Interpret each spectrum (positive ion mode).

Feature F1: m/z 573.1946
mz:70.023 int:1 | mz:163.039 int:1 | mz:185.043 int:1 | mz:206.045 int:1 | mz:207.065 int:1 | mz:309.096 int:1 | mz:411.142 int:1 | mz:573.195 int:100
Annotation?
Ion C27H34NaO12+, likely [M+Na]+ of C27H34O12; structure open. CE 27.5.
Structure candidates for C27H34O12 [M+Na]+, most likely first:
Tracheloside, COc1ccc(CC2COC(=O)C2(O)Cc2ccc(OC3OC(CO)C(O)C(O)C3O)c(OC)c2)cc1OC, p=0.49
COc1ccc(CC2COC(=O)C2(O)Cc2ccc(OC)c(OC3OC(CO)C(O)C(O)C3O)c2)cc1OC, p=0.07
COc1ccc(CC2(O)C(=O)OCC2Cc2ccc(OC)c(OC3OC(CO)C(O)C(O)C3O)c2)cc1OC, p=0.06
other, p=0.38
Annotated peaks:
573.195 C27H34NaO12+ precursor
411.142 C21H24NaO7+ (C6H10O5 lost)
309.096 C13H18NaO7+
207.065 C11H11O4+
185.043 C6H10NaO5+
163.039 C9H7O3+

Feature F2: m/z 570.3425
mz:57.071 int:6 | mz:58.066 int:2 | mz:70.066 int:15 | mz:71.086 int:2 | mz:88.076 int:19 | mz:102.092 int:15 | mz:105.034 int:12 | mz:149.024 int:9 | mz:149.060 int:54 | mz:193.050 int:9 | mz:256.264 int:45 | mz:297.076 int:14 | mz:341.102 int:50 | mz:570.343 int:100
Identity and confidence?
Tentative formulas, best first: C33H48NO7+ 0.76. Assuming C33H48NO7+: fragment formulas: 341.102 C19H17O6+, 297.076 C17H13O5+, 256.264 C16H34NO+, 193.050 C10H9O4+, 149.060 C9H9O2+, 149.024 C8H5O3+, 105.034 C7H5O+, 102.092 C5H12NO+, 88.076 C4H10NO+, 70.066 C4H8N+, 57.071 C4H9+. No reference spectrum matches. CE 27.5.

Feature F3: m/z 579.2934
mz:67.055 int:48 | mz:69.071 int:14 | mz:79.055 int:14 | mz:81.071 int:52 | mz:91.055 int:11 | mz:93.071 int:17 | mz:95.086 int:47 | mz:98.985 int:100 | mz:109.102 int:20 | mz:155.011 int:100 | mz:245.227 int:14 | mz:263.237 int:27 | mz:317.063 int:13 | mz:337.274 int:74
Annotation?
Best ion formula, uncertain: C27H48O11P+. CE 27.5.
Annotated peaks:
337.274 C21H37O3+
317.063 C9H18O10P+
263.237 C18H31O+
245.227 C18H29+
155.011 C3H8O5P+
109.102 C8H13+
98.985 H4O4P+
95.086 C7H11+
93.071 C7H9+
91.055 C7H7+
81.071 C6H9+
79.055 C6H7+
69.071 C5H9+
67.055 C5H7+

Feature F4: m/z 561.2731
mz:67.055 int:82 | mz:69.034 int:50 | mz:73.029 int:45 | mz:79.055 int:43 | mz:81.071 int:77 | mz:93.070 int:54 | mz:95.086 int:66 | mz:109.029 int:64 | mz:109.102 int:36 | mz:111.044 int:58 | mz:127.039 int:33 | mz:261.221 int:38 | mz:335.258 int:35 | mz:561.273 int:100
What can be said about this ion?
Best ion formula, uncertain: C27H45O10S+. CE 27.5.
Annotated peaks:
561.273 C27H45O10S+ precursor
335.258 C21H35O3+
261.221 C18H29O+
127.039 C6H7O3+
111.044 C6H7O2+
109.102 C8H13+
109.029 C6H5O2+
95.086 C7H11+
93.070 C7H9+
81.071 C6H9+
79.055 C6H7+
73.029 C3H5O2+
69.034 C4H5O+
67.055 C5H7+

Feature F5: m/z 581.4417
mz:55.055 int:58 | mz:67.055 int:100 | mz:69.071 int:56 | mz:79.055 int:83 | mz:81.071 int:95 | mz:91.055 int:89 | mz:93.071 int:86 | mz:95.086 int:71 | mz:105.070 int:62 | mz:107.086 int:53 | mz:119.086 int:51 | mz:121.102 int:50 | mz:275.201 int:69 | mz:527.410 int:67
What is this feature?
Neutral losses: 3 H2O to 527.410. Fragments with one fitting formula: 121.102 C9H13+, 119.086 C9H11+, 107.086 C8H11+, 105.070 C8H9+, 95.086 C7H11+, 93.071 C7H9+, 91.055 C7H7+, 79.055 C6H7+. Often a marker: 91.055 (benzyl or tropylium); isomers are possible. Formula: undetermined. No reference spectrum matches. CE 27.5.

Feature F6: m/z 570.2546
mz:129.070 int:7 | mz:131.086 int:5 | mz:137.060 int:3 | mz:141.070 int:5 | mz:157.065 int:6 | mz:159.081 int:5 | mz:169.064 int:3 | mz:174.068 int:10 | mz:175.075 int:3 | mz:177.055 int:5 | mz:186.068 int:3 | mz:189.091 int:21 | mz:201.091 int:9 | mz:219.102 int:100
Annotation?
[M+NH4]+ of C27H36O12; a weak lead is COc1cc2c(cc1O)C(c1cc(OC)c(O)c(OC)c1)C(CO)C(COC1OC(CO)C(O)C(O)C1O)C2 or something close to it. CE 27.5.
Structure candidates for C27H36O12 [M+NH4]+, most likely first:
5'-Methoxyisolariciresinol 3alpha-O-beta-glucopyranoside, COc1cc2c(cc1O)C(c1cc(OC)c(O)c(OC)c1)C(COC1OC(CO)C(O)C(O)C1O)C(CO)C2, p=0.07
COc1cc2c(cc1O)C(c1cc(OC)c(O)c(OC)c1)C(CO)C(COC1OC(CO)C(O)C(O)C1O)C2, p=0.06
other, p=0.87
Annotated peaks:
219.102 C13H15O3+
201.091 C13H13O2+
189.091 C12H13O2+
177.055 C10H9O3+
174.068 C11H10O2+•
159.081 C11H11O+
157.065 C11H9O+
141.070 C11H9+
131.086 C10H11+
129.070 C10H9+

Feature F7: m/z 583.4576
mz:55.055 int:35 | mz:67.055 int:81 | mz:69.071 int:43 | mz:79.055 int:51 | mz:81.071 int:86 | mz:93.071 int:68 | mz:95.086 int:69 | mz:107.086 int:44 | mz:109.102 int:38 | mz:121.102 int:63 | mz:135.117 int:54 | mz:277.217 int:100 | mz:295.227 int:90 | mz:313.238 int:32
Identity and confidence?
Fragments with one fitting formula: 135.117 C10H15+, 121.102 C9H13+, 109.102 C8H13+, 107.086 C8H11+, 95.086 C7H11+, 93.071 C7H9+. Formula: undetermined. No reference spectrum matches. CE 27.5.

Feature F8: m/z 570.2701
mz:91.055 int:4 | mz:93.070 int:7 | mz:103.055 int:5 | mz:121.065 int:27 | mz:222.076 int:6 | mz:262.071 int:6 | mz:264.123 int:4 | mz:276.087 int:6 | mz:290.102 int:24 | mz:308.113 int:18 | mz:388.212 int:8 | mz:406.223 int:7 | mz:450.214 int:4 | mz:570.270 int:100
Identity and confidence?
Tentative formulas, best first: C31H40NO9+ 0.85. Assuming C31H40NO9+: fragments: 450.214 C23H32NO8+, 406.223 C22H32NO6+, 388.212 C22H30NO5+, 308.113 C15H18NO6+, 290.102 C15H16NO5+, 276.087 C14H14NO5+, 264.123 C14H18NO4+, 262.071 C13H12NO5+, 222.076 C11H12NO4+, 121.065 C8H9O+, 103.055 C8H7+, 93.070 C7H9+, 91.055 C7H7+. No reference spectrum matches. CE 27.5.

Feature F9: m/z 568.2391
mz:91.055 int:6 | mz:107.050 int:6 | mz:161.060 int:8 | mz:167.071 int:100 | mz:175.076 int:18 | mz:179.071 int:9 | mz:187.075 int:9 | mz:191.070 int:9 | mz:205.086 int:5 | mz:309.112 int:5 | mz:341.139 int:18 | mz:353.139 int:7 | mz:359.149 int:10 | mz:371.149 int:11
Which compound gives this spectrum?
[M+NH4]+ of C27H34O12; a weak lead is COc1cc(C2Oc3c(OC)cc(C=CCO)cc3C2COC2OC(CO)C(O)C(O)C2O)cc(OC)c1O or something close to it. CE 27.5.
Annotated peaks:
371.149 C21H23O6+ (C6H15NO6 lost)
359.149 C20H23O6+
341.139 C20H21O5+
309.112 C19H17O4+
205.086 C12H13O3+
191.070 C11H11O3+
187.075 C12H11O2+
179.071 C10H11O3+
175.076 C11H11O2+
167.071 C9H11O3+
161.060 C10H9O2+
107.050 C7H7O+
91.055 C7H7+

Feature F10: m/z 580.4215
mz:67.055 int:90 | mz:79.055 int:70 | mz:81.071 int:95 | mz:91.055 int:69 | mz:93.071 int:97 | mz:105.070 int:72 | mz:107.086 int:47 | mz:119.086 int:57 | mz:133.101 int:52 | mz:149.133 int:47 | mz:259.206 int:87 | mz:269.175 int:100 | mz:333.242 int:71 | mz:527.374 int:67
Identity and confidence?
Best ion formula, uncertain: C33H58NO7+. CE 27.5.
Annotated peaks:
527.374 C33H51O5+ (2 H2O + NH3 lost)
333.242 C21H33O3+
269.175 C15H25O4+
259.206 C18H27O+
149.133 C11H17+
133.101 C10H13+
119.086 C9H11+
107.086 C8H11+
105.070 C8H9+
93.071 C7H9+
91.055 C7H7+
81.071 C6H9+
79.055 C6H7+
67.055 C5H7+

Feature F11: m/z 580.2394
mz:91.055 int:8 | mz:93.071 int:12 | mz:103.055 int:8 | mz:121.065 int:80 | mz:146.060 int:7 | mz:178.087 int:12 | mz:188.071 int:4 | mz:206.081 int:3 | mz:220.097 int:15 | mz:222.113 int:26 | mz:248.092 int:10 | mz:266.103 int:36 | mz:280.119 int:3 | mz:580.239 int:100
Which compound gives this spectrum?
Ion C28H38NO12+, likely [M+H]+ of C28H37NO12; structure open. CE 27.5.
Annotated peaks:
580.239 C28H38NO12+ precursor
266.103 C13H16NO5+
248.092 C13H14NO4+
222.113 C12H16NO3+
220.097 C12H14NO3+
188.071 C11H10NO2+
178.087 C10H12NO2+
146.060 C9H8NO+
121.065 C8H9O+
103.055 C8H7+
93.071 C7H9+
91.055 C7H7+

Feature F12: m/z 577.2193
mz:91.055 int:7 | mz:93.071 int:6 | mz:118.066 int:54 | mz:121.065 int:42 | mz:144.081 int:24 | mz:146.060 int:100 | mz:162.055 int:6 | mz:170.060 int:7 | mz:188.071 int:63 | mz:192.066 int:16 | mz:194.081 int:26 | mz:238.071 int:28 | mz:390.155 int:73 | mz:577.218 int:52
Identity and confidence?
Fragments with one fitting formula: 144.081 C10H10N+, 121.065 C8H9O+, 118.066 C8H8N+, 93.071 C7H9+, 91.055 C7H7+. Tentative formulas, best first: C31H33N2O9+ 0.08. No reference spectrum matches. CE 27.5.

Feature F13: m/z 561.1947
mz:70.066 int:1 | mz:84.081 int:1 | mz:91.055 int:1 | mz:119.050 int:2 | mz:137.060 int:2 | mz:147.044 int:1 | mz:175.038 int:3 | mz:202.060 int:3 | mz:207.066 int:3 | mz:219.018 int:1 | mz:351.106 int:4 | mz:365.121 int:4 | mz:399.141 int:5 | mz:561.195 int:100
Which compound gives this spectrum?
Neutral losses: C6H10O5 to 399.141. Fragments with one fitting formula: 137.060 C8H9O2+, 84.081 C5H10N+. Often a marker: 84.081 (lysine or pipecolate immonium); isomers are possible. Formula: undetermined. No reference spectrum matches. CE 27.5.

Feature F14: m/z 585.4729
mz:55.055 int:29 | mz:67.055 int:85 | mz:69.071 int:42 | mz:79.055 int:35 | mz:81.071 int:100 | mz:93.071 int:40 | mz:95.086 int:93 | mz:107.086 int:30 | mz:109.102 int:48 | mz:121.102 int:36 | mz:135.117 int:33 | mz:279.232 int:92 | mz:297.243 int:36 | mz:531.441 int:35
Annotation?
Best ion formula, uncertain: C34H65O7+. CE 27.5.
Annotated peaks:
531.441 C34H59O4+ (3 H2O lost)
297.243 C18H33O3+
279.232 C18H31O2+
135.117 C10H15+
121.102 C9H13+
109.102 C8H13+
107.086 C8H11+
95.086 C7H11+
93.071 C7H9+
81.071 C6H9+
79.055 C6H7+
69.071 C5H9+
67.055 C5H7+
55.055 C4H7+

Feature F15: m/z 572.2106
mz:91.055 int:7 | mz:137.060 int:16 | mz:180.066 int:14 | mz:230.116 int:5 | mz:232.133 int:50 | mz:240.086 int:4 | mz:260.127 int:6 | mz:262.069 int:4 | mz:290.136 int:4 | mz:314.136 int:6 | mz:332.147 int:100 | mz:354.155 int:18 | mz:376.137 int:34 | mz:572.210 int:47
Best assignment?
Tentative formulas, best first: C22H39NO14P+ 0.57; C27H35NNaO11+ 0.16. Assuming C22H39NO14P+: peaks explained: 376.137 C12H27NO10P+, 354.155 C17H24NO7+, 332.147 C11H27NO8P+, 314.136 C11H25NO7P+, 290.136 C9H25NO7P+, 262.069 C6H17NO8P+, 260.127 C8H23NO6P+, 240.086 C11H14NO5+, 232.133 C14H18NO2+, 230.116 C7H21NO5P+, 180.066 C9H10NO3+, 137.060 C8H9O2+, 91.055 C7H7+. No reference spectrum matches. CE 27.5.

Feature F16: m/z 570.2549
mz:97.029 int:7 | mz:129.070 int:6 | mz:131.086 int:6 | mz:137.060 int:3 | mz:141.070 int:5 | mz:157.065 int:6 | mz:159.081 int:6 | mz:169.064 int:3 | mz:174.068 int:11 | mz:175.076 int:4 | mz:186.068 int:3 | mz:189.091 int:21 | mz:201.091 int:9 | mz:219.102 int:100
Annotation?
[M+NH4]+ of C27H36O12; a weak lead is COc1cc2c(cc1O)C(c1cc(OC)c(O)c(OC)c1)C(CO)C(COC1OC(CO)C(O)C(O)C1O)C2 or something close to it. CE 27.5.
Structure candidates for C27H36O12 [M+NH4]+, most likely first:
5'-Methoxyisolariciresinol 3alpha-O-beta-glucopyranoside, COc1cc2c(cc1O)C(c1cc(OC)c(O)c(OC)c1)C(COC1OC(CO)C(O)C(O)C1O)C(CO)C2, p=0.07
COc1cc2c(cc1O)C(c1cc(OC)c(O)c(OC)c1)C(CO)C(COC1OC(CO)C(O)C(O)C1O)C2, p=0.06
other, p=0.87
Annotated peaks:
219.102 C13H15O3+
201.091 C13H13O2+
189.091 C12H13O2+
175.076 C11H11O2+
174.068 C11H10O2+•
159.081 C11H11O+
157.065 C11H9O+
141.070 C11H9+
131.086 C10H11+
129.070 C10H9+
97.029 C5H5O2+

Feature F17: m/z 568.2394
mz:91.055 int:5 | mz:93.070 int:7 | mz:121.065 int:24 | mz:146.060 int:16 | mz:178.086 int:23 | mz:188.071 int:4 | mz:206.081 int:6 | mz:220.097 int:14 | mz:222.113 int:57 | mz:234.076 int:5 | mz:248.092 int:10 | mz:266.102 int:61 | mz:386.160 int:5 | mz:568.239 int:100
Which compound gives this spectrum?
Best ion formula, uncertain: C27H38NO12+. CE 27.5.
Annotated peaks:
568.239 C27H38NO12+ precursor
386.160 C21H24NO6+ (C6H14O6 lost)
266.102 C13H16NO5+
248.092 C13H14NO4+
234.076 C12H12NO4+
222.113 C12H16NO3+
220.097 C12H14NO3+
206.081 C11H12NO3+
188.071 C11H10NO2+
178.086 C10H12NO2+
146.060 C9H8NO+
121.065 C8H9O+
93.070 C7H9+
91.055 C7H7+

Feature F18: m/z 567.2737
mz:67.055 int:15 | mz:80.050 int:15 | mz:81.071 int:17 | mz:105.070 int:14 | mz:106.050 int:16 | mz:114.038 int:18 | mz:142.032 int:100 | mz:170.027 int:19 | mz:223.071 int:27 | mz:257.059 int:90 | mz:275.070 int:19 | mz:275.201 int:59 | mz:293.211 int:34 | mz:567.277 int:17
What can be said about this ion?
Best ion formula, uncertain: C28H43N2O8S+. CE 27.5.
Annotated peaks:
567.277 C28H43N2O8S+ precursor
293.211 C18H29O3+
275.201 C18H27O2+
275.070 C10H15N2O5S+
257.059 C10H13N2O4S+
223.071 C10H11N2O4+
170.027 C7H8NO2S+
142.032 C6H8NOS+
114.038 C5H8NS+
106.050 C3H8NO3+
105.070 C8H9+
81.071 C6H9+
80.050 C5H6N+
67.055 C5H7+

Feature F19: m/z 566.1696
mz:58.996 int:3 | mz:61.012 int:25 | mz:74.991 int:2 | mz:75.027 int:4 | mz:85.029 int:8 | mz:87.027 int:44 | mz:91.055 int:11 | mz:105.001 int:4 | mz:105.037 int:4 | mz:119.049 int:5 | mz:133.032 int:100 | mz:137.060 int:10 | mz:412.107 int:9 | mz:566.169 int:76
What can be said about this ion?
Fragments with one fitting formula: 91.055 C7H7+, 85.029 C4H5O2+. Tentative formulas, best first: C26H32NO11S+ 0.25. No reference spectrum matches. CE 27.5.

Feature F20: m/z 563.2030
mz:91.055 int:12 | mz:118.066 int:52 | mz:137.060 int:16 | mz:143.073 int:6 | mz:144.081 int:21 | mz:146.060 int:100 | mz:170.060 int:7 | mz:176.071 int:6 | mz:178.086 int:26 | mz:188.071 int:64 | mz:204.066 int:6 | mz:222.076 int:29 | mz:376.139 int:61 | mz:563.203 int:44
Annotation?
Ion C30H31N2O9+, likely [M+H]+ of C30H30N2O9; structure open. CE 27.5.
Annotated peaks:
563.203 C30H31N2O9+ precursor
376.139 C19H22NO7+ (C11H9NO2 lost)
222.076 C11H12NO4+
204.066 C11H10NO3+
188.071 C11H10NO2+
178.086 C10H12NO2+
176.071 C10H10NO2+
170.060 C11H8NO+
146.060 C9H8NO+
144.081 C10H10N+
137.060 C8H9O2+
118.066 C8H8N+
91.055 C7H7+

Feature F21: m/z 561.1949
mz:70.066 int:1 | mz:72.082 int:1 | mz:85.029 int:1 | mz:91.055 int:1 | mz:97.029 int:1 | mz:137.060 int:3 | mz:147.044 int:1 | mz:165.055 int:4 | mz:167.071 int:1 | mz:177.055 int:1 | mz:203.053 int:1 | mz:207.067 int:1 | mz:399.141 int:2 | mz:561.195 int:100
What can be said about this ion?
Fragments with one fitting formula: 167.071 C9H11O3+, 97.029 C5H5O2+, 91.055 C7H7+, 85.029 C4H5O2+, 70.066 C4H8N+. Often a marker: 91.055 (benzyl or tropylium), 70.066 (proline immonium); isomers are possible. Formula: undetermined. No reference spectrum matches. CE 27.5.

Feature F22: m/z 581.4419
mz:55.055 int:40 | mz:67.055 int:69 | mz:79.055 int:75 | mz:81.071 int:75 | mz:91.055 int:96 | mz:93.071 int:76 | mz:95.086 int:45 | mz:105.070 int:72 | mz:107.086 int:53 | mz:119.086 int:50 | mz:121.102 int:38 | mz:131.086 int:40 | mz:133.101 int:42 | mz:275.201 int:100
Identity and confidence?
Tentative formulas, best first: C34H61O7+ 0.81. If right, neutral C34H60O7, [M+H]+. Assuming C34H61O7+: fragment formulas: 275.201 C18H27O2+, 133.101 C10H13+, 131.086 C10H11+, 121.102 C9H13+, 119.086 C9H11+, 107.086 C8H11+, 105.070 C8H9+, 95.086 C7H11+, 93.071 C7H9+, 91.055 C7H7+, 81.071 C6H9+, 79.055 C6H7+, 67.055 C5H7+, 55.055 C4H7+. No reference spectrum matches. CE 27.5.

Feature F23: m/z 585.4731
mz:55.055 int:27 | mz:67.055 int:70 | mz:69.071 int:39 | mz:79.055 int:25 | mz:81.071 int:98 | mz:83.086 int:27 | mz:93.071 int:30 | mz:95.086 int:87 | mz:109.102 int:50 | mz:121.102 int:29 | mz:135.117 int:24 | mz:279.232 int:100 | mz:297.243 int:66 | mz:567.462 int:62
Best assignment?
Best ion formula, uncertain: C34H65O7+. CE 27.5.
Annotated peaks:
567.462 C34H63O6+ (H2O lost)
297.243 C18H33O3+
279.232 C18H31O2+
135.117 C10H15+
121.102 C9H13+
109.102 C8H13+
95.086 C7H11+
93.071 C7H9+
83.086 C6H11+
81.071 C6H9+
79.055 C6H7+
69.071 C5H9+
67.055 C5H7+
55.055 C4H7+

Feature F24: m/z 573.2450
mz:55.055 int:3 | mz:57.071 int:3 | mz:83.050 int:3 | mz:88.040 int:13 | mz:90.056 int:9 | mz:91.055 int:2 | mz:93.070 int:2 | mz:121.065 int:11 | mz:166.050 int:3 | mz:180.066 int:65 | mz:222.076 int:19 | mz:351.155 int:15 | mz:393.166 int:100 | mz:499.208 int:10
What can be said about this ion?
Fragments with one fitting formula: 121.065 C8H9O+, 90.056 C3H8NO2+, 88.040 C3H6NO2+. Tentative formulas, best first: C29H37N2O10+ 0.37. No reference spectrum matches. CE 27.5.

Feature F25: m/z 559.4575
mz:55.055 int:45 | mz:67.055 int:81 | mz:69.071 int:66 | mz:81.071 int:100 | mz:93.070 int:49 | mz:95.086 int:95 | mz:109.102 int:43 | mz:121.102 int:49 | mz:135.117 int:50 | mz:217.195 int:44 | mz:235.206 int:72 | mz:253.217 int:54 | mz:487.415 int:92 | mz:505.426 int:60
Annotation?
Neutral losses: 3 H2O to 505.426. Tentative formulas, best first: C32H63O7+ 0.80. If right, neutral C32H62O7, [M+H]+. Assuming C32H63O7+: peaks explained: 505.426 C32H57O4+, 487.415 C32H55O3+, 253.217 C16H29O2+, 235.206 C16H27O+, 217.195 C16H25+, 135.117 C10H15+, 121.102 C9H13+, 109.102 C8H13+, 95.086 C7H11+, 93.070 C7H9+, 81.071 C6H9+, 69.071 C5H9+, 67.055 C5H7+, 55.055 C4H7+. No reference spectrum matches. CE 27.5.

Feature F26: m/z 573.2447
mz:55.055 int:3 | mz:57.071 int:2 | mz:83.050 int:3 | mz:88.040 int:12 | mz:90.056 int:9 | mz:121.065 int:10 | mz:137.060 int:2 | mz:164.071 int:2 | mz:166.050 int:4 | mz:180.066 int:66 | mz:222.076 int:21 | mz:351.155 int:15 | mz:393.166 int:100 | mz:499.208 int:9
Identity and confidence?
Fragments with one fitting formula: 121.065 C8H9O+, 90.056 C3H8NO2+, 88.040 C3H6NO2+. Tentative formulas, best first: C29H37N2O10+ 0.35. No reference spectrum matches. CE 27.5.

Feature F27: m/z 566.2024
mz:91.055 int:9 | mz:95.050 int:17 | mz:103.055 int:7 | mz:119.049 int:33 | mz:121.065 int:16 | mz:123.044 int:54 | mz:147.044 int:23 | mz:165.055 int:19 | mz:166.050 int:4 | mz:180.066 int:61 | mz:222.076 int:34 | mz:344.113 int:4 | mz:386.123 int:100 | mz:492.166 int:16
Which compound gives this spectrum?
Tentative formulas, best first: C30H32NO10+ 0.82. Assuming C30H32NO10+: fragment formulas: 492.166 C27H26NO8+, 386.123 C20H20NO7+, 344.113 C18H18NO6+, 222.076 C11H12NO4+, 180.066 C9H10NO3+, 166.050 C8H8NO3+, 165.055 C9H9O3+, 147.044 C9H7O2+, 123.044 C7H7O2+, 121.065 C8H9O+, 119.049 C8H7O+, 103.055 C8H7+, 95.050 C6H7O+, 91.055 C7H7+. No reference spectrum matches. CE 27.5.

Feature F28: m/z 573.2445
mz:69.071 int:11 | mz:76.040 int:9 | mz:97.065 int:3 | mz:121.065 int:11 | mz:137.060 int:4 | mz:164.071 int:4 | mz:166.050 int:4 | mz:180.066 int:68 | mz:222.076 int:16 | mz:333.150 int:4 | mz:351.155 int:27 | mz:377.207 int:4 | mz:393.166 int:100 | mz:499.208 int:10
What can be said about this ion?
Fragments with one fitting formula: 121.065 C8H9O+. Tentative formulas, best first: C29H37N2O10+ 0.38. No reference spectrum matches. CE 27.5.

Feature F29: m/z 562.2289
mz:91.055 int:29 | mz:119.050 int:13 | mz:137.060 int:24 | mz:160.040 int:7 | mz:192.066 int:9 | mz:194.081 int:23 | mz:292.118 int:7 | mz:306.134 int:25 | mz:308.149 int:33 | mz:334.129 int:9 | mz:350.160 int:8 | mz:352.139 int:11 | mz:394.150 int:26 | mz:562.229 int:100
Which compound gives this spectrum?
Best ion formula, uncertain: C28H36NO11+. CE 27.5.
Annotated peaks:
562.229 C28H36NO11+ precursor
394.150 C19H24NO8+ (C9H12O3 lost)
352.139 C17H22NO7+
350.160 C18H24NO6+
334.129 C17H20NO6+
308.149 C16H22NO5+
306.134 C16H20NO5+
292.118 C15H18NO5+
194.081 C10H12NO3+
192.066 C10H10NO3+
160.040 C9H6NO2+
137.060 C8H9O2+
119.050 C8H7O+
91.055 C7H7+

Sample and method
Study organism: Osmanthus fragrans
MS platform: Q Exactive
Data set: Reference metabolome of Osmanthus fragrans, several tissues, redundant spectra removed
